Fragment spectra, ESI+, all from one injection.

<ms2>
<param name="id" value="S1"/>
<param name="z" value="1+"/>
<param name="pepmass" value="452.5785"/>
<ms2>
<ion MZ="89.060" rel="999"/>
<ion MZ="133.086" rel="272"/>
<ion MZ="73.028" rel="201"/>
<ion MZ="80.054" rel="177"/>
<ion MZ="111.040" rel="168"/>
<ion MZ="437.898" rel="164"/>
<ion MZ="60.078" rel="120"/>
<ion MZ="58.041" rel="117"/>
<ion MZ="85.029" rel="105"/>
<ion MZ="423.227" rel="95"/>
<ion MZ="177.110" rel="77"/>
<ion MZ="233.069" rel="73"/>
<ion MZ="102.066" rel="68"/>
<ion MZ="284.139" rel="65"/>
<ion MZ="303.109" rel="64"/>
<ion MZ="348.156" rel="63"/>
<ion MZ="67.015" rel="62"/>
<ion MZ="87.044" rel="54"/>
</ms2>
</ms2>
No confident match or formula. Elutes at 712 s.

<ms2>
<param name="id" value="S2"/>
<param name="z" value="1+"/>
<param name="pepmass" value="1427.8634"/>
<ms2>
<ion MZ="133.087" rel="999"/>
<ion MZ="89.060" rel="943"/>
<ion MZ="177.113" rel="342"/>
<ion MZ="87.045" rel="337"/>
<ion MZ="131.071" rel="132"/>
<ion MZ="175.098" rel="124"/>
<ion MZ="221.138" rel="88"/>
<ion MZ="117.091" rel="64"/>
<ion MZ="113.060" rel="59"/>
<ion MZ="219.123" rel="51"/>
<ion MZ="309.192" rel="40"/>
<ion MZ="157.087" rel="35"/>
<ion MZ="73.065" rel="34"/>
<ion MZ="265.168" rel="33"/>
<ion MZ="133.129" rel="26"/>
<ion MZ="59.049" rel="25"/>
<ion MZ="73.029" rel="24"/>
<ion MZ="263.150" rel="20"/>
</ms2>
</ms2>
Unassigned. Elutes at 723 s.

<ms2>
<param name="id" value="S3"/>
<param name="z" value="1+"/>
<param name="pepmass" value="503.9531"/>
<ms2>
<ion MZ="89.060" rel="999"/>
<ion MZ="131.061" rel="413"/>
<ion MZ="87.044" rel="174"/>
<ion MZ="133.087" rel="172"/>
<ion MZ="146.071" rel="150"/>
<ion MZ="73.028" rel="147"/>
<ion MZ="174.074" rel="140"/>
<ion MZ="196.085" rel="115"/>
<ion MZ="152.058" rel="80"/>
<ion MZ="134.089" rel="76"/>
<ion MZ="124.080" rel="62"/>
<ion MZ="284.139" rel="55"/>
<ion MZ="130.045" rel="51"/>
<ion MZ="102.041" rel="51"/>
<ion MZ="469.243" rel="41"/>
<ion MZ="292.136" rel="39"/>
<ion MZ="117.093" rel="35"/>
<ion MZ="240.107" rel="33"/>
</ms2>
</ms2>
Not annotated. Elutes at 729 s.

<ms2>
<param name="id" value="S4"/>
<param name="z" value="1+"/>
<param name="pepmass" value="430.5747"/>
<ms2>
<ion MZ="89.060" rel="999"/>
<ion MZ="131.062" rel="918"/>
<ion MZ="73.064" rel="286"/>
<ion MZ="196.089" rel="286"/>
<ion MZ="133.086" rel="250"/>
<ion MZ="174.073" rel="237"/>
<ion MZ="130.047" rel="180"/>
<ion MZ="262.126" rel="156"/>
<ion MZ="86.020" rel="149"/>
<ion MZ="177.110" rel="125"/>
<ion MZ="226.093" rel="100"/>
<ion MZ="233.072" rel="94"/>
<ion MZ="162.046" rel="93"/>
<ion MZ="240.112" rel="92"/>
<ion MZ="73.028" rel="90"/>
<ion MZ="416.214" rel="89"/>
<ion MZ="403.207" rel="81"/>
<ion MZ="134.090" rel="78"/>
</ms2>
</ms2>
Not annotated. Elutes at 706 s.

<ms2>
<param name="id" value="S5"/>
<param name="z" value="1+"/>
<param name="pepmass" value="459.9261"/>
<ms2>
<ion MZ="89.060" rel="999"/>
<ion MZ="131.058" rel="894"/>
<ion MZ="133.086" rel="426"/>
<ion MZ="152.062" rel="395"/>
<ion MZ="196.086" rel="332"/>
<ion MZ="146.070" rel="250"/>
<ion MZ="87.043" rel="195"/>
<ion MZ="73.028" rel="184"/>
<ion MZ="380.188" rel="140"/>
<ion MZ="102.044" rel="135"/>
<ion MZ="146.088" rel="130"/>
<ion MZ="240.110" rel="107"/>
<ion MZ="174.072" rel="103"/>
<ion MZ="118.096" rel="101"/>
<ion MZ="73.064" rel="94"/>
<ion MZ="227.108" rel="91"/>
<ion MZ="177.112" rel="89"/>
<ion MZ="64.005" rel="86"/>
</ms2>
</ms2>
Unassigned. Elutes at 715 s.

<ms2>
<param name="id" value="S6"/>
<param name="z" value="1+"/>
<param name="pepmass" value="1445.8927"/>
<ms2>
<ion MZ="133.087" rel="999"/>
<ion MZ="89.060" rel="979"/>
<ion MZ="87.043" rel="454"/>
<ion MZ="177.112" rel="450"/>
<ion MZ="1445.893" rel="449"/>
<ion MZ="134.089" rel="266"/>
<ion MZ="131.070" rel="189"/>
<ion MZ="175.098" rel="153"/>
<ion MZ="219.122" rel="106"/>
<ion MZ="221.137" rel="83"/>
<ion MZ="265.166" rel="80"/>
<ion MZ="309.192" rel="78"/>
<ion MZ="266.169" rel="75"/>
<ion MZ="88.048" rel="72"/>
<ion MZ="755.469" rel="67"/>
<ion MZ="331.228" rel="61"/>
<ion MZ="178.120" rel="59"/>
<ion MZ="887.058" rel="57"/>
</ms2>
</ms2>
Unknown. Elutes at 728 s.

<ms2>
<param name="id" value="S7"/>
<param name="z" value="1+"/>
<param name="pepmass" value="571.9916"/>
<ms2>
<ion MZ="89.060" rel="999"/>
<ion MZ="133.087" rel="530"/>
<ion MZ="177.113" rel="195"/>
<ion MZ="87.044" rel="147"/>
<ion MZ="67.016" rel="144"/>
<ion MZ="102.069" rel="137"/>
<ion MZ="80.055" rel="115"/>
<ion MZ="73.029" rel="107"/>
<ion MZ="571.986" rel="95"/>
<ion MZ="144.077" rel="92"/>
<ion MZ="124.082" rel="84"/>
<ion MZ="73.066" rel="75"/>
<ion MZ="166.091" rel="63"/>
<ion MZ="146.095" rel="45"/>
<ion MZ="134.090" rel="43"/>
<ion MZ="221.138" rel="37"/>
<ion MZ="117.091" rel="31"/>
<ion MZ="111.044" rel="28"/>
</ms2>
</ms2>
No annotation. Elutes at 748 s.

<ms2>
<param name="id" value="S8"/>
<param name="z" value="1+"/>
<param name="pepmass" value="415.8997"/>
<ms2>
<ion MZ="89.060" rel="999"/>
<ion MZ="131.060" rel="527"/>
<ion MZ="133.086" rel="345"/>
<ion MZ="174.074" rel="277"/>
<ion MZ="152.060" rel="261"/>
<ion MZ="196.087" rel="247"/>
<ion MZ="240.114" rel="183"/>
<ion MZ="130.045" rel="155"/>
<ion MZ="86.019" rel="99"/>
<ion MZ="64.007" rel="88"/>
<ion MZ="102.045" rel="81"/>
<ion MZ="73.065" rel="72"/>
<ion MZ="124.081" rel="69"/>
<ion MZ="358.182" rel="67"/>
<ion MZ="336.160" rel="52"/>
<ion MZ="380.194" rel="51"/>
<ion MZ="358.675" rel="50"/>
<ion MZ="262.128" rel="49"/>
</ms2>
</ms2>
No confident match or formula. Elutes at 698 s.

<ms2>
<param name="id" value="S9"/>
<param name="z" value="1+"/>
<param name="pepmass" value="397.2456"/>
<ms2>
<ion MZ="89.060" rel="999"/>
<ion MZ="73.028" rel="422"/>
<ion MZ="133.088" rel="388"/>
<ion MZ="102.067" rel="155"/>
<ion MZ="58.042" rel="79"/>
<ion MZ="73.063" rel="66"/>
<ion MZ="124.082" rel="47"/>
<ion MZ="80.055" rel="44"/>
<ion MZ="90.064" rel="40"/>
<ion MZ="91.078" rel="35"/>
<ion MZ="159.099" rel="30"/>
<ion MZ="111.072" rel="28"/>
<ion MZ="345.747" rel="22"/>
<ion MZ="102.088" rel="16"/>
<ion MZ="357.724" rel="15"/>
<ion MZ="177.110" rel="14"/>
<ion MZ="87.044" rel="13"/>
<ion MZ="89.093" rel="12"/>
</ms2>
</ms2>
No annotation. Elutes at 746 s.

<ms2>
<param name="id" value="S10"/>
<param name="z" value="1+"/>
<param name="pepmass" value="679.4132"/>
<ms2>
<ion MZ="89.060" rel="999" label="C4H9O2+ (*CCOCCO)"/>
<ion MZ="133.086" rel="723" label="C6H13O3+ (*CCOCCOCCO)"/>
<ion MZ="177.113" rel="261" label="C8H17O4+ (*CCOCCOCCOCCO)"/>
<ion MZ="87.045" rel="210" label="C4H7O2+"/>
<ion MZ="90.062" rel="120"/>
<ion MZ="125.062" rel="104"/>
<ion MZ="79.054" rel="93" label="C6H7+"/>
<ion MZ="81.035" rel="91"/>
<ion MZ="124.081" rel="90"/>
<ion MZ="134.091" rel="83"/>
<ion MZ="97.064" rel="69" label="C6H9O+"/>
<ion MZ="199.122" rel="66"/>
<ion MZ="73.067" rel="64"/>
<ion MZ="117.089" rel="63"/>
<ion MZ="102.067" rel="63"/>
<ion MZ="155.102" rel="61"/>
<ion MZ="80.053" rel="59"/>
<ion MZ="105.068" rel="57"/>
</ms2>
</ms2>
Likely HO-PEG15-OH, OCCOCCOCCOCCOCCOCCOCCOCCOCCOCCOCCOCCOCCOCCOCCO (C30H62O16, [M+H]+). Likely class: Organooxygen compounds. Estimated probability 0.80. Elutes at 713 s.
Possible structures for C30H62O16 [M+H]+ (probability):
  HO-PEG15-OH, OCCOCCOCCOCCOCCOCCOCCOCCOCCOCCOCCOCCOCCOCCOCCO 0.80
  none of these 0.20

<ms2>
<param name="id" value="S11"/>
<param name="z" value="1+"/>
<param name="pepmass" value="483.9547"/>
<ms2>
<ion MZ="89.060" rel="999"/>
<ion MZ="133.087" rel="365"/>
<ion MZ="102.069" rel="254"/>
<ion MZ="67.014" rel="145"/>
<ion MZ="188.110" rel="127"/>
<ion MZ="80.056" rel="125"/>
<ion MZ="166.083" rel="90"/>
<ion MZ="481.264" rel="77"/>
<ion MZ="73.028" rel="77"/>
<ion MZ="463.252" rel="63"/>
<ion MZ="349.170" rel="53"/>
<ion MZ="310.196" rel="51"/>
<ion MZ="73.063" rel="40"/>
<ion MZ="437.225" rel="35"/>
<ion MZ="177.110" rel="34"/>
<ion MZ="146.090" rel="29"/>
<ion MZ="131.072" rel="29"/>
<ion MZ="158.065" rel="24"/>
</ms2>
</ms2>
Not annotated. Elutes at 735 s.

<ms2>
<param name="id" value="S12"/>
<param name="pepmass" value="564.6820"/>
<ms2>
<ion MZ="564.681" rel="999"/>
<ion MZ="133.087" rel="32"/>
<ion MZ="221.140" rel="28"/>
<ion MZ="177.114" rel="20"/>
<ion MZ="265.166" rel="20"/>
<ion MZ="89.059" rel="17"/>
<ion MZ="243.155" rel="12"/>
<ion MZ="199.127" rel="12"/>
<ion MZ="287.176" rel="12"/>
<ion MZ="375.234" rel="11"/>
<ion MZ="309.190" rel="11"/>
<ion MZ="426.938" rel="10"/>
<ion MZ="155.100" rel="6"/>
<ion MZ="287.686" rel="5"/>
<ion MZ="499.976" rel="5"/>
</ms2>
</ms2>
Not annotated. Elutes at 753 s.

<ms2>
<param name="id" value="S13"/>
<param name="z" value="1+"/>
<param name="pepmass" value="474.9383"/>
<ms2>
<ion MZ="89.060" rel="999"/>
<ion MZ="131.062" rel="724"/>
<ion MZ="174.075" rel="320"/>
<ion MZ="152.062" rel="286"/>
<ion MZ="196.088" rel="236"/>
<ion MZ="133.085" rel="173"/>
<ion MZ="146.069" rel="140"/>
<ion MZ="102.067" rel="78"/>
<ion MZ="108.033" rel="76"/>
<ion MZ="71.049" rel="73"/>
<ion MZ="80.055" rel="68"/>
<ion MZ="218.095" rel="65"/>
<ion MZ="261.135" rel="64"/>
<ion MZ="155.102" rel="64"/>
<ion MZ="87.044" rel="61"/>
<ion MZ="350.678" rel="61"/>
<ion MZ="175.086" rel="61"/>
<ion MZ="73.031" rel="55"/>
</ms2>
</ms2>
No annotation. Elutes at 720 s.

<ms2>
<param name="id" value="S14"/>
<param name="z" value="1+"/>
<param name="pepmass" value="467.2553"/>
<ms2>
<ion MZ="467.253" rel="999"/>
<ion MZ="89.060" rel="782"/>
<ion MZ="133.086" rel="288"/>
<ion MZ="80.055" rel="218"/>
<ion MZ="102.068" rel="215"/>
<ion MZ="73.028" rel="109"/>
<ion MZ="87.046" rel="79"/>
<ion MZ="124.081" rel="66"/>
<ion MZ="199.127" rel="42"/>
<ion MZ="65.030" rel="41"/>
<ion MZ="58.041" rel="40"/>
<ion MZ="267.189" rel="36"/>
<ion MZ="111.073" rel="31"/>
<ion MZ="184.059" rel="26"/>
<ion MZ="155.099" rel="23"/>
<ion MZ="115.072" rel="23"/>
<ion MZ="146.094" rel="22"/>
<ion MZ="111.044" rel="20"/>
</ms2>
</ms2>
Unknown. Elutes at 718 s.

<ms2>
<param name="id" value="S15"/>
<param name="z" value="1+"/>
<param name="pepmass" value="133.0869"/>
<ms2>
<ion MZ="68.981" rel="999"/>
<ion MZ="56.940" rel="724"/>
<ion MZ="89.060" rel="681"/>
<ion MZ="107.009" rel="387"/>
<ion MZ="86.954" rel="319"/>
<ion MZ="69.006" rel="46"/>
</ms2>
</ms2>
Ion formula probably C6H13O3+. Possibly formed in the source. Some main peaks are unassigned, so the spectrum may be mixed. Elutes at 750 s.

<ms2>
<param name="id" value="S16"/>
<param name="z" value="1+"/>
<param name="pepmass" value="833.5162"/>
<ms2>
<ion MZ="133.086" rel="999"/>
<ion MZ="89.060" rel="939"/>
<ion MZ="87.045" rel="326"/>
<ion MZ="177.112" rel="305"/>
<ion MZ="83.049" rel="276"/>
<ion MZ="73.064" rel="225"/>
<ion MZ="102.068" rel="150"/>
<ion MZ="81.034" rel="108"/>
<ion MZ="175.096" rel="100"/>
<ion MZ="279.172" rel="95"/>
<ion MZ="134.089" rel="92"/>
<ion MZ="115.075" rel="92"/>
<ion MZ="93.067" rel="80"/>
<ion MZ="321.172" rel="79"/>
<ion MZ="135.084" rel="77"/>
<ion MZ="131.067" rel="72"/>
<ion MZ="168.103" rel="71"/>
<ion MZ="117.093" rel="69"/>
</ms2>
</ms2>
Unassigned. Elutes at 751 s.

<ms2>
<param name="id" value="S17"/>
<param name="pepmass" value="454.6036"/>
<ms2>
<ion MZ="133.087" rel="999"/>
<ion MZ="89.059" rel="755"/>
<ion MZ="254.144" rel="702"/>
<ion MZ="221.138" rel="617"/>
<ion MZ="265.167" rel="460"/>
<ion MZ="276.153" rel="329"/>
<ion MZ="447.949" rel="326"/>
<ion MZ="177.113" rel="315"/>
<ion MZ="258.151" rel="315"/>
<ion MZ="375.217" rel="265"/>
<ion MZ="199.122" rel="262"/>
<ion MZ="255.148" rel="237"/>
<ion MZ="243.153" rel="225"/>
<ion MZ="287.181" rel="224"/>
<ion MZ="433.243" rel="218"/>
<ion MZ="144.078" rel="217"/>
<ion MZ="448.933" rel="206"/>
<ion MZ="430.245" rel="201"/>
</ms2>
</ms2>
Unassigned. Elutes at 714 s.

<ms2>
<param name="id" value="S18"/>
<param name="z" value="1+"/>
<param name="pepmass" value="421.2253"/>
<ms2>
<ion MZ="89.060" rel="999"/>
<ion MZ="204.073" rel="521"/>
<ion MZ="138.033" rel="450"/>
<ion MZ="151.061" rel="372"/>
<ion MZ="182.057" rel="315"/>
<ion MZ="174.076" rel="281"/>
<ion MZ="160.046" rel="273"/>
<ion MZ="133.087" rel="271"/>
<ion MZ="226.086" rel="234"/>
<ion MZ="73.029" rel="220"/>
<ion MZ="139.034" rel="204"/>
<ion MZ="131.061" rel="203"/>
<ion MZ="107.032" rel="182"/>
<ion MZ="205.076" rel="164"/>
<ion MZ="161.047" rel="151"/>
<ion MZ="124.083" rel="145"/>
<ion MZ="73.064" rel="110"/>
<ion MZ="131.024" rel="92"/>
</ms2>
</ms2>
Unassigned. Elutes at 701 s.

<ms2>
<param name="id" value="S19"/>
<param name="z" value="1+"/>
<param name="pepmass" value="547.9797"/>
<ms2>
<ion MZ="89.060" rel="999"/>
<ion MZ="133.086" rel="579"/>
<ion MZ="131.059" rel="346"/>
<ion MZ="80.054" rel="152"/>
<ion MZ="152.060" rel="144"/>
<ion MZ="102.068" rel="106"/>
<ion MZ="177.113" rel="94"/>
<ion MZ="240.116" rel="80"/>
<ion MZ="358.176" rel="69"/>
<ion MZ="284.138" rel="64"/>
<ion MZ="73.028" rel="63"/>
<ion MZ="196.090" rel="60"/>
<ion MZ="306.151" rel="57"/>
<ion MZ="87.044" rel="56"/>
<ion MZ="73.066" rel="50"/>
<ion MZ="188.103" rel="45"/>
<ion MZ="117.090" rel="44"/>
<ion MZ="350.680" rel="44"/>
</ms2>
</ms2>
Unknown. Elutes at 742 s.

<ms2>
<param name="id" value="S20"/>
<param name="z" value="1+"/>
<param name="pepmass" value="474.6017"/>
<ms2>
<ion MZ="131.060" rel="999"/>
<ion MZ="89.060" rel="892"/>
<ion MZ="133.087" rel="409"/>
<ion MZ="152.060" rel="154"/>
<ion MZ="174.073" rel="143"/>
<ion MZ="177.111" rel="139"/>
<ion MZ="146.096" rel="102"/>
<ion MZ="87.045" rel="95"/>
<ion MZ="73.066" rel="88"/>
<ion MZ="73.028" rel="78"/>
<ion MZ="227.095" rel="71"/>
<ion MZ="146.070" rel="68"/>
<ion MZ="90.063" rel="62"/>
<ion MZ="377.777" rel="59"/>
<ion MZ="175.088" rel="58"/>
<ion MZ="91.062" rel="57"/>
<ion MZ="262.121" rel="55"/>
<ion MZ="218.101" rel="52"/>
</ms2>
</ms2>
No annotation. Elutes at 719 s.

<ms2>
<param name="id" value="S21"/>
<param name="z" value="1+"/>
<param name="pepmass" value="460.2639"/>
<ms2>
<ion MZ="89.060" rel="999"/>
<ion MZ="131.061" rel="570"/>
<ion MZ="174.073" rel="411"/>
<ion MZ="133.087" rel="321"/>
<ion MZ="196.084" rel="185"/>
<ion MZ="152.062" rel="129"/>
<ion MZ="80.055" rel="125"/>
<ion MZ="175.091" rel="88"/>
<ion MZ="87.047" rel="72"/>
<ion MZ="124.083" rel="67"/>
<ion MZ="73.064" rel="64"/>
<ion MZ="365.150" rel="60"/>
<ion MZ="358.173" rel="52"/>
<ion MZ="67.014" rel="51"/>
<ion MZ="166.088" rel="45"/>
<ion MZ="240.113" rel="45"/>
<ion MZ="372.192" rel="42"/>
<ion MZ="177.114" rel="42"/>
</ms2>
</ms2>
Unassigned. Elutes at 715 s.

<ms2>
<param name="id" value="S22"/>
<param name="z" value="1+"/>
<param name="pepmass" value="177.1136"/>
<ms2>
<ion MZ="58.041" rel="999"/>
<ion MZ="73.029" rel="799" label="C3H5O2+"/>
<ion MZ="87.045" rel="592" label="C4H7O2+ (loss of C4H10O2)"/>
<ion MZ="117.070" rel="220"/>
<ion MZ="84.959" rel="159"/>
<ion MZ="89.063" rel="60"/>
<ion MZ="58.082" rel="14"/>
</ms2>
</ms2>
Ion formula probably C8H17O4+. Possibly formed in the source. Estimated probability 0.79. Elutes at 752 s.

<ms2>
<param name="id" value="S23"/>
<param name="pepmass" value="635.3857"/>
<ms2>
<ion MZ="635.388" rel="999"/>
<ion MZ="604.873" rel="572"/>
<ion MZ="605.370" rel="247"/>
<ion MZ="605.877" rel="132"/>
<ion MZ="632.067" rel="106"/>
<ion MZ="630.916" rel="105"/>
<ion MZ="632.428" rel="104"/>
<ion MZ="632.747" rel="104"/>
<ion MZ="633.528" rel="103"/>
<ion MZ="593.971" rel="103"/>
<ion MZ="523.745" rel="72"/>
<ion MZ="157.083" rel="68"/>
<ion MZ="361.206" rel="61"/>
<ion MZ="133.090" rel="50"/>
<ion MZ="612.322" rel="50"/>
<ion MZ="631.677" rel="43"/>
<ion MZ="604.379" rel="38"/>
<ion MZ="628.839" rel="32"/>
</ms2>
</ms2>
Ion formula probably C28H59O15+. This scan alone may not settle the call. Elutes at 701 s.

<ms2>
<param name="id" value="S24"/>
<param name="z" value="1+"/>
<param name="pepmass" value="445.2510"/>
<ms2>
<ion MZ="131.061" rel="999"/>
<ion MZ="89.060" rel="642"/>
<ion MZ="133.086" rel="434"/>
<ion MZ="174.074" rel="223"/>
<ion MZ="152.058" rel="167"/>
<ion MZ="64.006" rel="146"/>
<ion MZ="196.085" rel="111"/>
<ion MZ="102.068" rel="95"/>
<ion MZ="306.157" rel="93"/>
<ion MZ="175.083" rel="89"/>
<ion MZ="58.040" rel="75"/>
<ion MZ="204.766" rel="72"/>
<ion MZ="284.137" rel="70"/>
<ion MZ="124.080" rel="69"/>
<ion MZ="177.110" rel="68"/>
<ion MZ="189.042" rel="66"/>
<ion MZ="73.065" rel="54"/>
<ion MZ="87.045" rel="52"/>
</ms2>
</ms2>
Unknown. Elutes at 711 s.

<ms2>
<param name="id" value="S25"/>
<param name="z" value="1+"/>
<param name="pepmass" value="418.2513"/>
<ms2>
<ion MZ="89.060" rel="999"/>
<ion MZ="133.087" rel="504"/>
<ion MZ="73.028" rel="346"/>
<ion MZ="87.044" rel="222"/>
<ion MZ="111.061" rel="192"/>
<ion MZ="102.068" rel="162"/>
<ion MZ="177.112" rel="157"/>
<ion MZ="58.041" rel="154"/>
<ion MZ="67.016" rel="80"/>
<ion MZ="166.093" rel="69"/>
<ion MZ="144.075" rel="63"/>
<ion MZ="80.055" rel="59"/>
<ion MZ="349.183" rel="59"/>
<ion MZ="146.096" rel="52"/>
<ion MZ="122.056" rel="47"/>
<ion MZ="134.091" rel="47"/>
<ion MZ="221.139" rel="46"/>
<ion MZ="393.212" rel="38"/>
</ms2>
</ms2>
Unknown. Elutes at 745 s.

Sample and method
Organism or sample type: Mus musculus
Instrument: 6545 Q-TOF LC/MS
Study design: Bronchoalveolar lavage fluid from mice with or without induced acute respiratory distress syndrome (ARDS) was profiled by untargeted metabolomics. ARDS mice were treated with engineered extracellular vesicles carrying IL10 or IL4, compared with LPS-only and sham groups and healthy controls.
Extract: chloroform-methanol-water (1:3:1)
Material: bronchoalveolar lavage fluid
Treatment: LPS ARDS plus IL4 engineered EVs
Health: ARDS model
Latitude and longitude as deposited: 40.00 N, 83.02 W
Data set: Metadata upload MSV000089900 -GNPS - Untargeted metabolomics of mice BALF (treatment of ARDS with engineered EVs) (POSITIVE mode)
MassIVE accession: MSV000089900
